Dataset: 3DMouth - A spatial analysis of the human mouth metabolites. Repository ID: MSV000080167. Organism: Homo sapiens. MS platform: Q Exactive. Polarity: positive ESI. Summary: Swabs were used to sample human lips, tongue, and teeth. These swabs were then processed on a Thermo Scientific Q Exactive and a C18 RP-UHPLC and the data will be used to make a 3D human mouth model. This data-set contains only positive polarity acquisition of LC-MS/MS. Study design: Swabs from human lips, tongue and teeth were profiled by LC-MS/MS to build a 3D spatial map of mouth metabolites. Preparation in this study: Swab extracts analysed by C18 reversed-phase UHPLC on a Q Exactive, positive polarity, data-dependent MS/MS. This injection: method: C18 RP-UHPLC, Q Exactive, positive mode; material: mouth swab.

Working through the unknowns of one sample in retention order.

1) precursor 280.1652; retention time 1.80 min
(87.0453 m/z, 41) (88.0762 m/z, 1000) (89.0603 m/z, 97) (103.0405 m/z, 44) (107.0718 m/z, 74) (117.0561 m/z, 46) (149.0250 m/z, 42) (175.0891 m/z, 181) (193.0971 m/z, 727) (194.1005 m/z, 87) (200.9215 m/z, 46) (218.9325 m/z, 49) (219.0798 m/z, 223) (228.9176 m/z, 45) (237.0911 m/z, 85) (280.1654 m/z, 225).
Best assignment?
Fragments with one fitting formula: 89.0603 C4H9O2+, 88.0762 C4H10NO+. Ranked ion formulas (unconfirmed): C14H22N3O3+, score 0.19. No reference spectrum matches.

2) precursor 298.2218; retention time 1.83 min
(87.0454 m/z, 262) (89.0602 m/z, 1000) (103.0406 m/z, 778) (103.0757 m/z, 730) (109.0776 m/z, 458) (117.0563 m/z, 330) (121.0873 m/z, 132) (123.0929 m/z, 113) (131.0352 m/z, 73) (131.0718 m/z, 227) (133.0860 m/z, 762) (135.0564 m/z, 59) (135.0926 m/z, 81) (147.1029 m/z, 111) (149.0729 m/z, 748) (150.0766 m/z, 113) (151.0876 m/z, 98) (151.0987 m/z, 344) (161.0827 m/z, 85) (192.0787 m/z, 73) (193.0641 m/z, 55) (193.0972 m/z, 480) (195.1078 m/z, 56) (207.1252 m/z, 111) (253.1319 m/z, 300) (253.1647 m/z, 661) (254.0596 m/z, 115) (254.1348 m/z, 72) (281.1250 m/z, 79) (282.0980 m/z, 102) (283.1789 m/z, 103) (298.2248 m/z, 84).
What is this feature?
Tentative composition C13H32NO6+.

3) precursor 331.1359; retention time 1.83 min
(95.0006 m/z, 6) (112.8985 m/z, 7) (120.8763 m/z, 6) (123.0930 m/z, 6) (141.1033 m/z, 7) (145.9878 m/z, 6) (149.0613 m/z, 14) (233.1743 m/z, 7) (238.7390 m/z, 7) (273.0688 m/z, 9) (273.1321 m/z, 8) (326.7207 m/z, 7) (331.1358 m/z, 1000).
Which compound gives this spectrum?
Tentative composition C13H24NaO8+. This ion alone may not settle the call.

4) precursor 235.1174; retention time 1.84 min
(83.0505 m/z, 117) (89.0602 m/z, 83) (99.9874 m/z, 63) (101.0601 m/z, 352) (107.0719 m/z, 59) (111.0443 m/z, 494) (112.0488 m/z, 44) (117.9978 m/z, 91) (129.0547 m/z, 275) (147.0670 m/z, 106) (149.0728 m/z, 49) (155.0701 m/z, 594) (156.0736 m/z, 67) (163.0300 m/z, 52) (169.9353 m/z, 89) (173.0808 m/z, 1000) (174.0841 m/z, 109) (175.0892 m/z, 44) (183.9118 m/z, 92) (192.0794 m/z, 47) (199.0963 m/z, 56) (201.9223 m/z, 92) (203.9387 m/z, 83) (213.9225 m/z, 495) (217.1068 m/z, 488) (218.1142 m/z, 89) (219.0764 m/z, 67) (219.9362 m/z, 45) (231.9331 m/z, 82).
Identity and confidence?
C10H19O6+; most likely C10H18O6 as [M+H]+. No structure assigned. A better scan would help confirm this.
Possible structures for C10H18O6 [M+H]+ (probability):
  bis(2-hydroxyethyl) hexanedioate, O=C(CCCCC(=O)OCCO)OCCO (0.33)
  6-[2-(2-hydroxyethoxy)ethoxy]-6-oxohexanoic acid, O=C(O)CCCCC(=O)OCCOCCO (0.03)
  not listed (0.64)
Peaks:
  173.0808 C8H13O4+ (C2H6O2 lost)
  129.0547 C6H9O3+ (C4H10O3 lost)
  111.0443 C6H7O2+ (C4H12O4 lost)
  101.0601 C5H9O2+ (C5H10O4 lost)
  89.0602 C4H9O2+ (C6H10O4 lost)
  83.0505 C5H7O+ (C5H12O5 lost)

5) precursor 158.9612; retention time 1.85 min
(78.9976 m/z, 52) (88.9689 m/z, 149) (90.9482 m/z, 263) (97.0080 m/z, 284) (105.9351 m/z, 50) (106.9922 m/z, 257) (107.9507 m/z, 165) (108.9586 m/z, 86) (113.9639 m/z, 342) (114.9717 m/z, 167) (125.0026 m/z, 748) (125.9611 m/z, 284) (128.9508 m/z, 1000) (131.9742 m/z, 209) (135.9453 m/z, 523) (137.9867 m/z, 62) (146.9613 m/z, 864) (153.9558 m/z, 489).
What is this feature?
Reads as inorganic or metal-containing ion.

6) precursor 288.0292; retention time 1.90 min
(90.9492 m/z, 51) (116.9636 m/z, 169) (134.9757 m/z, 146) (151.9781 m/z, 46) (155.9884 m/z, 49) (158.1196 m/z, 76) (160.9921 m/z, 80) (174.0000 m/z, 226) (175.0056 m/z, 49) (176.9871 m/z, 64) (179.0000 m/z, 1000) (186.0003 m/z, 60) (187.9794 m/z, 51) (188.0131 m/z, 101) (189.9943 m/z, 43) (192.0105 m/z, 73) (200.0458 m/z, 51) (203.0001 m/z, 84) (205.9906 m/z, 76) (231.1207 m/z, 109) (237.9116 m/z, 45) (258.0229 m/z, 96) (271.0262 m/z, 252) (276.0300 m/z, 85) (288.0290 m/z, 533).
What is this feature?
Likely iron adduct ion: FeC10H16O6+.

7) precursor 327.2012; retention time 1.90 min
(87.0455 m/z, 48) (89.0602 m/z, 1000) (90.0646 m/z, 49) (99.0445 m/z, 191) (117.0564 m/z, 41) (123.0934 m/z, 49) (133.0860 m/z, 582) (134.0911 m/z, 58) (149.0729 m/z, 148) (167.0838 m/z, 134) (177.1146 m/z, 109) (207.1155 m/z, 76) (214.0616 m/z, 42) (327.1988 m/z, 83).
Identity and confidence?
[M+H]+ of C14H30O8, probably heptaethylene glycol, OCCOCCOCCOCCOCCOCCOCCO. A better scan would help confirm this.
Possible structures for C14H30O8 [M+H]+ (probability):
  heptaethylene glycol, OCCOCCOCCOCCOCCOCCOCCO (0.78)
  not listed (0.22)
Peaks:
  99.0445 C5H7O2+
  89.0602 C4H9O2+ (piece *CCOCCO)

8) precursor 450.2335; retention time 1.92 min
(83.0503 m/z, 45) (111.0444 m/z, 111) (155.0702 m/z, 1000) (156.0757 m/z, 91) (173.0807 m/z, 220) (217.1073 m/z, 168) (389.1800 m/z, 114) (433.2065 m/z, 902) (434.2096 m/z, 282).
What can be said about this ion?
[M+NH4]+ of C20H32O10; best candidate, uncertain: 1,4,7,14,17,20-hexaoxacyclohexacosane-8,13,21,26-tetrone, O=C1CCCCC(=O)OCCOCCOC(=O)CCCCC(=O)OCCOCCO1. Class: Carboxylic acids and derivatives. A better scan would help confirm this.
Possible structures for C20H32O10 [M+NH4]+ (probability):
  1,4,7,14,17,20-hexaoxacyclohexacosane-8,13,21,26-tetrone, O=C1CCCCC(=O)OCCOCCOC(=O)CCCCC(=O)OCCOCCO1 (0.52)
  not listed (0.48)
Peaks:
  217.1073 C10H17O5+
  173.0807 C8H13O4+
  111.0444 C6H7O2+
  83.0503 C5H7O+

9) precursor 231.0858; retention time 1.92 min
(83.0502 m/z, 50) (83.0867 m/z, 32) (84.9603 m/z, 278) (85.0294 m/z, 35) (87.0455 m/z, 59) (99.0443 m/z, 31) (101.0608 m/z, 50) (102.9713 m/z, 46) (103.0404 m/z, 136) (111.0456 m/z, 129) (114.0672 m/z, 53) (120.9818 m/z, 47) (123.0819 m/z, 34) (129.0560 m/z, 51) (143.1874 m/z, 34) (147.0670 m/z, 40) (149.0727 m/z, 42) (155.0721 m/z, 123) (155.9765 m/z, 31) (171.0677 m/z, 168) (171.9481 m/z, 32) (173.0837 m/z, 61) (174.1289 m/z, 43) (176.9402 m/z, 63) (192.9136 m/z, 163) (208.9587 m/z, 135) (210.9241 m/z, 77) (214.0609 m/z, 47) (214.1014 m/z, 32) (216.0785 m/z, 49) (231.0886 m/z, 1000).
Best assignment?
Tentative composition C10H15O6+. Possibly formed in the source.

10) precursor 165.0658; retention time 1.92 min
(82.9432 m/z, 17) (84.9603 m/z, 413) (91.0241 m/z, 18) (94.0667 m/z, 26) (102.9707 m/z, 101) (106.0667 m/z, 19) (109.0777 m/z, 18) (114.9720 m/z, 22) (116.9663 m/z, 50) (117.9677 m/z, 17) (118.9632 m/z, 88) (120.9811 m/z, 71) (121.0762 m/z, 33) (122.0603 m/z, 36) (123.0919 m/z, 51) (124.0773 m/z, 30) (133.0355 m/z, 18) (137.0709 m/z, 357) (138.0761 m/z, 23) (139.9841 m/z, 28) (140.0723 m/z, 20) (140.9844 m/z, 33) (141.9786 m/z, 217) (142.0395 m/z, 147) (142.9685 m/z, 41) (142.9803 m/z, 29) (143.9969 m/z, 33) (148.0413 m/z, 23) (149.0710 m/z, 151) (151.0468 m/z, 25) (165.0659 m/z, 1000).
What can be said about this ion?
Tentative composition C8H9N2O2+.

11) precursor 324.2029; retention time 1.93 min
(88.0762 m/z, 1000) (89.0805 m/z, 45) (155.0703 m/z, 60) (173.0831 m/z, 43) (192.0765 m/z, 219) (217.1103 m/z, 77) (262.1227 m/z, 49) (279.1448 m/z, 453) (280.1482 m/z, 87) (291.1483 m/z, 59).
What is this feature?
Fragments with one fitting formula: 88.0762 C4H10NO+. Ranked ion formulas (unconfirmed): C14H30NO7+, score 0.22. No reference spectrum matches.

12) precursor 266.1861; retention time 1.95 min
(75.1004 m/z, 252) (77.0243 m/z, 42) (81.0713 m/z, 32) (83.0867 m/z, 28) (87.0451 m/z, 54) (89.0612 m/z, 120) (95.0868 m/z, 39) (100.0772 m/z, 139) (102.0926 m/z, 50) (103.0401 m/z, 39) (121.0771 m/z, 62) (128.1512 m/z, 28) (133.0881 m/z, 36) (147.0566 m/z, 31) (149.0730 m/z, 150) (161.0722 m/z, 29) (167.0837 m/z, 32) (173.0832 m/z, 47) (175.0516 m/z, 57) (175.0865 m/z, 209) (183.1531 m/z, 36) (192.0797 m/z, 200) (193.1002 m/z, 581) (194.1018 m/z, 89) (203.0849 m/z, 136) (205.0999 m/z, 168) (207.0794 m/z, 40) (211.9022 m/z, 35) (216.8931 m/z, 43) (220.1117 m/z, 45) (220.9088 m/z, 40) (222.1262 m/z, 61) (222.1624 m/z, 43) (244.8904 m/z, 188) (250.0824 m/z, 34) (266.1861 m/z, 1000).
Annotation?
Composition C14H24N3O2+; not identified further. A better scan would help confirm this. Much of the strong signal is not assigned to this ion.

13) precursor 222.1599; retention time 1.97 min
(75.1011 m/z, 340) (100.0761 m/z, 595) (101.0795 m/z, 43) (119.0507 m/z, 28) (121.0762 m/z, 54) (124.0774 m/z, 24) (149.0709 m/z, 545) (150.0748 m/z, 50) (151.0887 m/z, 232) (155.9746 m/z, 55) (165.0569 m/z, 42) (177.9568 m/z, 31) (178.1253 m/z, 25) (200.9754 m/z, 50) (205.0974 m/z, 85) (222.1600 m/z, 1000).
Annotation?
C12H20N3O+; most likely C12H19N3O as [M+H]+. No structure assigned. A better scan would help confirm this.
Peaks:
  222.1600 precursor
  149.0709 C8H9N2O+ (C4H11N lost)
  121.0762 C7H9N2+ (C5H11NO lost)
  119.0507 C8H7O+ (C4H13N3 lost)
  100.0761 C5H10NO+ (C7H10N2 lost)

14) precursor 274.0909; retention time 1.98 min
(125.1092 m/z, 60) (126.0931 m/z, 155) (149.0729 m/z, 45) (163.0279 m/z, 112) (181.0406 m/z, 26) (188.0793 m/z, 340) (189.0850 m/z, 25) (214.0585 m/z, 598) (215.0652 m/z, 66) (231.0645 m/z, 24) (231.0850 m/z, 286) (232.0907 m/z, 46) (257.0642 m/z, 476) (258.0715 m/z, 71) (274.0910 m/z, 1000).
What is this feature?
Composition C10H13N5NaO3+; not identified further. This ion alone may not settle the call.

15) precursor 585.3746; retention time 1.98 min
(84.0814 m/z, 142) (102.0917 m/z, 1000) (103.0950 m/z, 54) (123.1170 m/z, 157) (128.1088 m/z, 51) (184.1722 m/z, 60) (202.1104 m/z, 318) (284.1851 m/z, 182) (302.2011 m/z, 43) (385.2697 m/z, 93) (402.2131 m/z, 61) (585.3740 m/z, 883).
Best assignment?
Tentative composition C30H53N2O9+.
Possible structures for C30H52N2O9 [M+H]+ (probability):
  CC1(C)CC(OC(=O)CCC(=O)OC2CC(C)(C)N(CCOC(=O)CCC(=O)O)C(C)(C)C2)CC(C)(C)N1CCO (in silico) (0.10)
  not listed (0.90)
Peaks:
  585.3740 precursor
  402.2131 C19H32NO8+ (C11H21NO lost)
  385.2697 C20H37N2O5+
  202.1104 C12H14N2O+•
  123.1170 C9H15+
  102.0917 C5H12NO+
  84.0814 C5H10N+

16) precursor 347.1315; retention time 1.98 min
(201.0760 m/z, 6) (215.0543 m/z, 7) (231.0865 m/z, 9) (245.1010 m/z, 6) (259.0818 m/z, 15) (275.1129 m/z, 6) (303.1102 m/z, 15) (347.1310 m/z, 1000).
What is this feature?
C13H24NaO9+; most likely C13H24O9 as [M+Na]+. No structure assigned. This ion alone may not settle the call.
Peaks:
  347.1310 precursor
  259.0818 C11H15O7+ (C2H9NaO2 lost)
  245.1010 C9H18NaO6+ (C4H6O3 lost)
  231.0865 C10H15O6+ (C3H9NaO3 lost)
  215.0543 C7H12NaO6+ (C6H12O3 lost)
  201.0760 C9H13O5+ (C4H11NaO4 lost)
